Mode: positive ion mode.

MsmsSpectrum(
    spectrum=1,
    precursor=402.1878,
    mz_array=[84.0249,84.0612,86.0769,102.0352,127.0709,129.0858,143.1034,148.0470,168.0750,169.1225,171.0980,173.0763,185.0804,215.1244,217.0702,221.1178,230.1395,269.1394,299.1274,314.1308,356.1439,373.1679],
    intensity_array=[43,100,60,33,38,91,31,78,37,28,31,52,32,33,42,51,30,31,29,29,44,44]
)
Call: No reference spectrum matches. Formula: undetermined. By mass alone: 169.1225 C10H17O2+. Elutes at 1.7 min.

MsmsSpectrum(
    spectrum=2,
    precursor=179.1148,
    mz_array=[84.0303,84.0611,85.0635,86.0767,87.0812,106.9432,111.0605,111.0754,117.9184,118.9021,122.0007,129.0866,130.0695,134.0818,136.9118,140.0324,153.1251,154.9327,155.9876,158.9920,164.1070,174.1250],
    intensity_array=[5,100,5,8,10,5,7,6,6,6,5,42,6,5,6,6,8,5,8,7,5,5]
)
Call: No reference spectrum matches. Formula: undetermined. By mass alone: 134.0818 C5H12NO3+, 87.0812 C5H11O+. Elutes at 1.4 min.

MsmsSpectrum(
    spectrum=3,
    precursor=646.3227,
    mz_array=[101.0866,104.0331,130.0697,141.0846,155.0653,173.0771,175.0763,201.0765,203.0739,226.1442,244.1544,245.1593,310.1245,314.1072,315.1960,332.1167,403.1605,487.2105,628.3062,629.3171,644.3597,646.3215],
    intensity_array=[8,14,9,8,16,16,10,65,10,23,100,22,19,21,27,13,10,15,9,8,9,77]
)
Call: Tentatively CSCCC(NC(=O)C(C)NC(=O)C(N)CCC(=O)O)C(=O)NC(C)C(=O)N1CCCC1C(=O)NC(CCCCN)C(=O)O or a related isomer (C27H47N7O9S, [M+H]+). Likely class: Polypeptides. A better scan would help confirm this. Elutes at 1.2 min.
Ranked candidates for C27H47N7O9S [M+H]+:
- 64% CSCCC(NC(=O)C(C)NC(=O)C(N)CCC(=O)O)C(=O)NC(C)C(=O)N1CCCC1C(=O)NC(CCCCN)C(=O)O
- 36% something else

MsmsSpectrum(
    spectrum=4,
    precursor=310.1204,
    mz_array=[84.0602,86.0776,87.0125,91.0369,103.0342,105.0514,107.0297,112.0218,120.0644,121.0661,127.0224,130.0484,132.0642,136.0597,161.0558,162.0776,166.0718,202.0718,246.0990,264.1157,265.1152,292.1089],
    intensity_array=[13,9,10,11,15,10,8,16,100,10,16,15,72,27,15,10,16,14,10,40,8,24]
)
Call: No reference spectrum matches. Formula: undetermined. Precursor loses H2O to 292.1089, CH2O2 to 264.1157. Elutes at 1.1 min.

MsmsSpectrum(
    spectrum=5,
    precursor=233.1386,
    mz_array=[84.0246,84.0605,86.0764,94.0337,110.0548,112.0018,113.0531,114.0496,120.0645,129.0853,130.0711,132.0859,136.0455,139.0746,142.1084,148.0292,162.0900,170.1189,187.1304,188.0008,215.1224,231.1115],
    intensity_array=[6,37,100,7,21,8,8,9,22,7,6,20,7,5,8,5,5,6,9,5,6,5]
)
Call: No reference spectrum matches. Formula: undetermined. Elutes at 1.2 min.

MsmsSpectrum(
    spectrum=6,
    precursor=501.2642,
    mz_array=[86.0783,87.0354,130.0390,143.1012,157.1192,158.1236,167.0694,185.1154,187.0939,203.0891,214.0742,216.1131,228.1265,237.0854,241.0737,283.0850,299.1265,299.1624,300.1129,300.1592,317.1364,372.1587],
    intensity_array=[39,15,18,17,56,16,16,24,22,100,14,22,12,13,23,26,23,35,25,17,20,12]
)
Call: Best ion formula, uncertain: C21H37N6O8+. A better scan would help confirm this. Elutes at 1.5 min.
Ranked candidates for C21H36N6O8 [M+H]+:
- 10% CC(C)CC(NC(=O)C(C)N)C(=O)NC(CC(N)=O)C(=O)NC(CO)C(=O)N1CCCC1C(=O)O
- 6% CCC(C)C(N)C(=O)NC(C)C(=O)NCC(=O)NCC(=O)N1CCCC1C(=O)NC(CO)C(=O)O
- 84% something else

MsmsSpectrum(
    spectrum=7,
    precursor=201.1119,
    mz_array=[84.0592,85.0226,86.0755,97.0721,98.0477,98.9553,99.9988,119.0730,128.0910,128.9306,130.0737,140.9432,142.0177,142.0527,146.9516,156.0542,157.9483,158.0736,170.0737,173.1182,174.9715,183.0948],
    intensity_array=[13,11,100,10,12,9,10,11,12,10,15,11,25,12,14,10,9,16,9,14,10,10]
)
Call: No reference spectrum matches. Formula: undetermined. Precursor loses C2H7N to 156.0542. By mass alone: 173.1182 C9H17O3+. Elutes at 1.4 min.

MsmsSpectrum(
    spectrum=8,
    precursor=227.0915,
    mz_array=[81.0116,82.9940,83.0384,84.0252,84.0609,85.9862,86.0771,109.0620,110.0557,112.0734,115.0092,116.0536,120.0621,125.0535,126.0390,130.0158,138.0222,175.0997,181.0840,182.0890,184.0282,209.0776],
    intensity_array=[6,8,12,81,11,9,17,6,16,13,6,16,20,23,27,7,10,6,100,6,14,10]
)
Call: Best ion formula, uncertain: C11H15O5+. The call may need more than this one scan. Much of the strong signal is not assigned to this ion. Elutes at 1.5 min.

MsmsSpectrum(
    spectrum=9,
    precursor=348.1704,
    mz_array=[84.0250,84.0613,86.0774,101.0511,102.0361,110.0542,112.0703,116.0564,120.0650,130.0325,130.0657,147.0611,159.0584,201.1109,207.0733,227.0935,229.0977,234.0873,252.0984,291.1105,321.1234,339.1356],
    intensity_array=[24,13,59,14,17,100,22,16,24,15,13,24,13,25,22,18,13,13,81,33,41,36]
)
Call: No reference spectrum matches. Formula: undetermined. By mass alone: 130.0657 C9H8N+, 120.0650 C4H10NO3+. Elutes at 1.7 min.

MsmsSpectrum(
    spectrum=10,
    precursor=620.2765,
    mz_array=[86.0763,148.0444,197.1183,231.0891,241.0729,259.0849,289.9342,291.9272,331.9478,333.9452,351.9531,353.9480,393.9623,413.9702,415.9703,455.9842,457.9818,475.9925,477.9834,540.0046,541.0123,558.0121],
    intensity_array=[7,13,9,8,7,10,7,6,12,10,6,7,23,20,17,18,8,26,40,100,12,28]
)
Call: Composition C25H42N5O13+; not identified further. A better scan would help confirm this. Much of the strong signal is not assigned to this ion. Elutes at 1.6 min.

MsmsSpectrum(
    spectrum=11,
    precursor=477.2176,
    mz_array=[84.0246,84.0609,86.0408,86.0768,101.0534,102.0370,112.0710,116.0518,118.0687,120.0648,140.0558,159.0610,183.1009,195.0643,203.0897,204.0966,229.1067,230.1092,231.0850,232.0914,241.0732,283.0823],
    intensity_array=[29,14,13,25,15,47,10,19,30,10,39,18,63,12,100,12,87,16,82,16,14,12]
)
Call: C19H33N4O10+; most likely C19H32N4O10 as [M+H]+. No structure assigned. A better scan would help confirm this. Elutes at 1.5 min.

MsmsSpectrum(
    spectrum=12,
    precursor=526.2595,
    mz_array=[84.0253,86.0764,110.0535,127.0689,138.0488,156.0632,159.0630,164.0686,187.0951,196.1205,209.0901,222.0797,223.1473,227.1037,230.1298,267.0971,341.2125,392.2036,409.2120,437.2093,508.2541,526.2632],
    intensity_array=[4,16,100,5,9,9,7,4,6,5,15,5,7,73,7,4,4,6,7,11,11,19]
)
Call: Best ion formula, uncertain: C22H36N7O8+. A better scan would help confirm this. Much of the strong signal is not assigned to this ion. Elutes at 1.5 min.

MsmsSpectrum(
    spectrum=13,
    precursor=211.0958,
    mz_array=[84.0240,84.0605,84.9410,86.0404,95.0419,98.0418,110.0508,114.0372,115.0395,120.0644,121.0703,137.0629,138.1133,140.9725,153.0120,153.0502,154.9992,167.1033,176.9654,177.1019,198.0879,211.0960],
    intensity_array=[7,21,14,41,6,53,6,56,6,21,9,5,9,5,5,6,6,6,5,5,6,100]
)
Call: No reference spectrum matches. Formula: undetermined. Elutes at 1.2 min.

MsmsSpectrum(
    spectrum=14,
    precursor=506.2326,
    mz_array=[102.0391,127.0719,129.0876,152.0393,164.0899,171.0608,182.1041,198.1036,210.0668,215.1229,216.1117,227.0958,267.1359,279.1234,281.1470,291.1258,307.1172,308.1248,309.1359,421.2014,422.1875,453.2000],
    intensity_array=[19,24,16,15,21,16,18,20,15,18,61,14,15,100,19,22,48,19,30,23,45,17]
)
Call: Best ion formula, uncertain: C21H36N3O11+. A better scan would help confirm this. Elutes at 1.4 min.

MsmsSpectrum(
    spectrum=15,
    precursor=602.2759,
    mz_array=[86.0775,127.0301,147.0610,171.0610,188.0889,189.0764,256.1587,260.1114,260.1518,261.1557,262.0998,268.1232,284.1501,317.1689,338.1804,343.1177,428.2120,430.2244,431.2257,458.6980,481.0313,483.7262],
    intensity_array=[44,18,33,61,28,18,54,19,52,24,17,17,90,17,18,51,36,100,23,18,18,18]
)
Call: C24H40N7O11+; most likely C24H39N7O11 as [M+H]+. No structure assigned. A better scan would help confirm this. Elutes at 1.5 min.

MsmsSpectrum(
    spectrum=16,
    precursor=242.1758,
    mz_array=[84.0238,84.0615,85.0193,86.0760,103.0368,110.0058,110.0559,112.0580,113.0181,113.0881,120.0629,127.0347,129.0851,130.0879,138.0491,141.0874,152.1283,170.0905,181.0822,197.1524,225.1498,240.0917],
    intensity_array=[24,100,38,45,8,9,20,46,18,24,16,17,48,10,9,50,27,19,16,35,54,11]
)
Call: Best ion formula, uncertain: C13H24NO3+. Much of the strong signal is not assigned to this ion. Elutes at 1.3 min.

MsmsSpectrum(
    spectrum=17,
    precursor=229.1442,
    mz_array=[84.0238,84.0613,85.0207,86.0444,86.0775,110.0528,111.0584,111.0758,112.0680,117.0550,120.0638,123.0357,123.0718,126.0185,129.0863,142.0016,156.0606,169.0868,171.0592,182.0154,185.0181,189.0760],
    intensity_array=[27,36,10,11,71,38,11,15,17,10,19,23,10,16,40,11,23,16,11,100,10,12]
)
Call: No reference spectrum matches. Formula: undetermined. By mass alone: 169.0868 C9H13O3+, 117.0550 C5H9O3+. Elutes at 1.3 min.

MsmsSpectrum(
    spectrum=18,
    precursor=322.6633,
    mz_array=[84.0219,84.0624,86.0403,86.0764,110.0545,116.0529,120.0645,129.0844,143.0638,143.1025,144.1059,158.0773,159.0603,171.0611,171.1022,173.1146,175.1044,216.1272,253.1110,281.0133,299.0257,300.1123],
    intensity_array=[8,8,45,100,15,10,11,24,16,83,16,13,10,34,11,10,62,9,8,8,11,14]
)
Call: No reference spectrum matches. Formula: undetermined. By mass alone: 120.0645 C4H10NO3+. Elutes at 1.5 min.

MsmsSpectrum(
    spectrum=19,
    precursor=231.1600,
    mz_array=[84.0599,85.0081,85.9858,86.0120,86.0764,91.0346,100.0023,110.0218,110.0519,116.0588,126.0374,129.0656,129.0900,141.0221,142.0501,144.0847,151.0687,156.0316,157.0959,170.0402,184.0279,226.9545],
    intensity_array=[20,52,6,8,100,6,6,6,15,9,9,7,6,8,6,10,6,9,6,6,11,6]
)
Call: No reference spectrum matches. Formula: undetermined. Elutes at 1.5 min.

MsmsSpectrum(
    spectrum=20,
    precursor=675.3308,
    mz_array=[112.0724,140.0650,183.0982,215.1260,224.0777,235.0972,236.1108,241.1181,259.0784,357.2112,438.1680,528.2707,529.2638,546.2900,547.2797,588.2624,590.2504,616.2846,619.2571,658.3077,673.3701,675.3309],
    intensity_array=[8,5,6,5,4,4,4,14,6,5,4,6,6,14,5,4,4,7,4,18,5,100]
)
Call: C27H47N8O12+; most likely C27H46N8O12 as [M+H]+. No structure assigned. A better scan would help confirm this. Elutes at 1.3 min.
Ranked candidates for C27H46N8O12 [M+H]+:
- 13% CC(C)CC(NC(=O)C(CCC(=O)O)NC(=O)C(N)CCCN=C(N)N)C(=O)NC(CCC(=O)O)C(=O)NC(CCC(=O)O)C(=O)O
- 4% CCC(C)C(NC(=O)C(CCC(=O)O)NC(=O)C(N)CCCNC(=N)N)C(=O)NC(CCC(=O)O)C(=O)NC(CCC(=O)O)C(=O)O (in silico)
- 83% something else

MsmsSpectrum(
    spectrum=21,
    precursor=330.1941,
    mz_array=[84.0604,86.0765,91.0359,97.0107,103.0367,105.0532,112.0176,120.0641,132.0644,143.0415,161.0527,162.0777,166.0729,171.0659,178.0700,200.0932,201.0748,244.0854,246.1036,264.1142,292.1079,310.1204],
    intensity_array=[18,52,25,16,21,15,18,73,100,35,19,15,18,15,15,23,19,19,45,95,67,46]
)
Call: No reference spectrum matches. Formula: undetermined. Elutes at 1.4 min.

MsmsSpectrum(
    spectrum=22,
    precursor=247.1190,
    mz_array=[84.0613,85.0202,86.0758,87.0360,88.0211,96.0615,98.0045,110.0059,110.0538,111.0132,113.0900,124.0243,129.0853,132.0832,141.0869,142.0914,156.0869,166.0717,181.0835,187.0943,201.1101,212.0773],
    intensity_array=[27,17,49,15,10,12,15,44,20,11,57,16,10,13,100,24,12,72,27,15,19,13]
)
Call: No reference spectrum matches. Formula: undetermined. Elutes at 1.2 min.

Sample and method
Instrument: maXis
Time: 72 h anaerobic incubation
Run type: medium control
Extract: methanol
Strain: Fusobacterium periodonticum 1_A_54/D10
Method: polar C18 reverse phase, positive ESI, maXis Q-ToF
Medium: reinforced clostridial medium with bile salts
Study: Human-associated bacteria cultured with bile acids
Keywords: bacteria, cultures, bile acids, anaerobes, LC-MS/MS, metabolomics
